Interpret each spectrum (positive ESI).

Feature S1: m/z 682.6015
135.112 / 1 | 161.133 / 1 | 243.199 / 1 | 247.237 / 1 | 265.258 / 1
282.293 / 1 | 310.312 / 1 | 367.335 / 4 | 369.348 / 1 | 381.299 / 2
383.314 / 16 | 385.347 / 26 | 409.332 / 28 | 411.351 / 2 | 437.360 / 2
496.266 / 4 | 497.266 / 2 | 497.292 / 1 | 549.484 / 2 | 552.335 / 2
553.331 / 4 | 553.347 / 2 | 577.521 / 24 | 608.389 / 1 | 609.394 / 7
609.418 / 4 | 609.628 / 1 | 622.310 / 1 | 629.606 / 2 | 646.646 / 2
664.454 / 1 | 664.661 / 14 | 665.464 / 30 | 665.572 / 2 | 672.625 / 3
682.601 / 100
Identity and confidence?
The ion is C41H80NO6+. A better scan would help confirm this. Observed at 8.8 min.

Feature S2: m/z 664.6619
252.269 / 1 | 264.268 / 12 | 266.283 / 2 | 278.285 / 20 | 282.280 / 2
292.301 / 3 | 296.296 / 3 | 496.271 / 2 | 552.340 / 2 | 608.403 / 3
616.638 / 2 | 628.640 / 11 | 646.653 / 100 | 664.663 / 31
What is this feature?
The ion is C43H86NO3+. Observed at 9.0 min.

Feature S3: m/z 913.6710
599.507 / 2 | 600.507 / 4 | 601.520 / 53 "C39H69O4+" | 602.523 / 100 "C39H70O4+•" | 603.533 / 3
604.540 / 5 | 613.484 / 2 | 614.487 / 4 | 615.498 / 2 | 616.504 / 3
878.731 / 2 | 896.743 / 38
Identity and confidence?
Best ion formula, uncertain: C57H94KO6+. Observed at 9.7 min.

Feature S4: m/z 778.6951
221.048 / 4 | 237.040 / 1 | 313.271 / 1 | 461.294 / 2 | 473.331 / 4
479.410 / 6 "C30H55O4+" | 481.425 / 15 "C30H57O4+" | 489.339 / 1 | 491.327 / 1 | 491.406 / 2 "C31H55O4+"
493.430 / 4 | 505.430 / 7 | 507.438 / 3 "C32H59O4+" | 519.441 / 10 "C33H59O4+" | 521.454 / 2 "C33H61O4+"
522.527 / 6 | 533.453 / 3 "C34H61O4+" | 535.483 / 2 | 540.533 / 2 "C34H70NO3+" | 547.472 / 2 "C35H63O4+"
549.490 / 1 "C35H65O4+" | 550.551 / 1 | 561.487 / 8 "C36H65O4+" | 563.504 / 3 "C36H67O4+" | 575.503 / 5 "C37H67O4+"
577.524 / 4 | 589.522 / 3 | 603.534 / 2 "C39H71O4+" | 725.616 / 2 | 731.595 / 1
743.620 / 25 | 760.647 / 1 | 760.765 / 3 | 761.630 / 3 | 761.671 / 2
778.692 / 100 "precursor"
What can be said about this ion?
The ion is C48H92NO6+. Class: Glycerolipids. Observed at 9.7 min.

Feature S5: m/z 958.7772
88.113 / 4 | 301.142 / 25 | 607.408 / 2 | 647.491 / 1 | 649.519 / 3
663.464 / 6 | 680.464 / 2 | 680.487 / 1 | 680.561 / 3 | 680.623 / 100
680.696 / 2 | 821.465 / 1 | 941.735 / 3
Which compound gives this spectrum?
Best ion formula, uncertain: C56H105NNaO9+. This ion alone may not settle the call. Observed at 9.3 min.

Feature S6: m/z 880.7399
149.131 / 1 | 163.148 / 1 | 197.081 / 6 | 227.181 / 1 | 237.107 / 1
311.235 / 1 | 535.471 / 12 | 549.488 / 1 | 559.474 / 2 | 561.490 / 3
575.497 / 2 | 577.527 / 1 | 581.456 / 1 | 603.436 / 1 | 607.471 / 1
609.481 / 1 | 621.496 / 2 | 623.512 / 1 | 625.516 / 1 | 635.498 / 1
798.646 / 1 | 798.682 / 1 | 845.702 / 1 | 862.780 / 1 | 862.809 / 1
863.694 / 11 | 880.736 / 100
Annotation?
Losses from the precursor: H2O + NH3 to 845.702. Formula: undetermined. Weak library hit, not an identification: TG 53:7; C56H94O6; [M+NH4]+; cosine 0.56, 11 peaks. Observed at 9.9 min.

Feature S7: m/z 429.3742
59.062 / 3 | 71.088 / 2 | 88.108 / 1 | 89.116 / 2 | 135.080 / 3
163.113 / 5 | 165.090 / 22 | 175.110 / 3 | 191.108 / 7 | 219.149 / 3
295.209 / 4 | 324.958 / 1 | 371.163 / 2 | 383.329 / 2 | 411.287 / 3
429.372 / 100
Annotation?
Best ion formula, uncertain: C29H49O2+. Observed at 9.5 min.

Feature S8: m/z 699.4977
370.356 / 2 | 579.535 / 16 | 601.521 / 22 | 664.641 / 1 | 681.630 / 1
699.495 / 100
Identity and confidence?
Best ion formula, uncertain: C37H73NaO8P+. A better scan would help confirm this. Observed at 8.8 min.

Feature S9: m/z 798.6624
161.132 / 4 "C12H17+" | 391.287 / 1 | 499.380 / 2 | 501.394 / 17 "C32H53O4+" | 525.396 / 23 "C34H53O4+"
527.411 / 4 "C34H55O4+" | 575.505 / 68 "C37H67O4+" | 781.637 / 1 | 796.116 / 1 | 798.663 / 100 "precursor"
Best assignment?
Best ion formula, uncertain: C50H88NO6+. Observed at 9.3 min.

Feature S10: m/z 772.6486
161.133 / 3 "C12H17+" | 184.074 / 1 | 237.221 / 1 | 313.277 / 1 | 473.365 / 2
499.377 / 16 "C32H51O4+" | 501.396 / 15 "C32H53O4+" | 527.413 / 3 | 549.490 / 61 | 772.648 / 100 "precursor"
Annotation?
Best ion formula, uncertain: C48H86NO6+. Observed at 9.3 min.

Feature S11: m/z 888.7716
277.215 / 5 "C18H29O2+" | 313.274 / 5 "C19H37O3+" | 543.438 / 17 "C35H59O4+" | 551.497 / 8 | 569.449 / 8
571.487 / 4 | 573.480 / 21 | 575.506 / 92 "C37H67O4+" | 577.516 / 29 "C37H69O4+" | 578.513 / 7 "C36H68NO4+"
589.484 / 49 "C37H65O5+" | 591.501 / 18 "C37H67O5+" | 597.488 / 6 | 599.502 / 3 | 601.517 / 24 "C39H69O4+"
603.527 / 13 | 615.499 / 42 "C39H67O5+" | 615.538 / 6 | 617.394 / 4 | 617.457 / 3
617.509 / 4 | 621.491 / 10 | 647.507 / 7 | 787.620 / 7 | 806.550 / 4
830.714 / 3 | 853.702 / 5 | 853.720 / 4 | 853.748 / 10 "C55H99NO5+•" | 870.917 / 3
871.744 / 100 | 885.902 / 4
Which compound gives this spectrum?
The ion is C55H102NO7+. Observed at 9.5 min.

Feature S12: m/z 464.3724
74.097 / 58 "C4H12N+" | 88.111 / 3 "C5H14N+" | 149.019 / 4 | 429.081 / 4 | 431.085 / 1
447.112 / 9 | 464.373 / 100 "precursor"
Which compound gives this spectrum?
Best ion formula, uncertain: C28H50NO4+. A better scan would help confirm this. Observed at 9.5 min.

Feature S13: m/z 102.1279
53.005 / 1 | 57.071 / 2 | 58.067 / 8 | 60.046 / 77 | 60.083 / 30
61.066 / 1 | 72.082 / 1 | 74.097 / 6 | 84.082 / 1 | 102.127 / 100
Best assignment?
Best ion formula, uncertain: C6H16N+. Observed at 9.9 min.

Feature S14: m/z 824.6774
161.132 / 2 "C12H17+" | 479.411 / 1 | 501.396 / 2 "C32H53O4+" | 525.393 / 11 "C34H53O4+" | 527.408 / 12 "C34H55O4+"
551.410 / 2 "C36H55O4+" | 601.520 / 38 "C39H69O4+" | 603.534 / 2 "C39H71O4+" | 807.653 / 2 "C52H87O6+" | 824.680 / 100 "precursor"
Identity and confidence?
Best ion formula, uncertain: C52H90NO6+. Observed at 9.4 min.

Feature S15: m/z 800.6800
161.132 / 7 "C12H17+" | 239.235 / 1 | 265.253 / 1 | 501.395 / 36 "C32H53O4+" | 527.411 / 50 "C34H55O4+"
577.520 / 100 "C37H69O4+" | 783.654 / 1 | 798.127 / 2 | 800.678 / 83 "precursor"
Best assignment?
Best ion formula, uncertain: C50H90NO6+. Observed at 9.6 min.

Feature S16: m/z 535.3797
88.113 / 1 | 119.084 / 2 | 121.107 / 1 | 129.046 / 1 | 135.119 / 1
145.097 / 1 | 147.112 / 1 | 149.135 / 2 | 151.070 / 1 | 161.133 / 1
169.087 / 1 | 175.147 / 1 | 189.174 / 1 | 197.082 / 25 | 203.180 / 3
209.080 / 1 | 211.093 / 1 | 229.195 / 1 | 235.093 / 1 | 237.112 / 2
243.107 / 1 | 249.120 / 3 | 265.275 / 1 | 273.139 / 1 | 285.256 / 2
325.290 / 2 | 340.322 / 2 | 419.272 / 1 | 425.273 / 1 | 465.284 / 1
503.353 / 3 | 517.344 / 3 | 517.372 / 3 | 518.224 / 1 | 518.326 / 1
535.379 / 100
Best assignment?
Losses from the precursor: CH4O to 503.353. Small ions: 88.113 C5H14N+. Ranked ion formulas (unconfirmed): C27H55N2O6S+ (score 0.41, explains 83%). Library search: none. Observed at 9.9 min.

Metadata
Organism: Homo sapiens
Run details: clinical group: diabetic; material: plasma; method: reversed-phase LC-MS positive mode QTOF; neuropathy: present
Dataset: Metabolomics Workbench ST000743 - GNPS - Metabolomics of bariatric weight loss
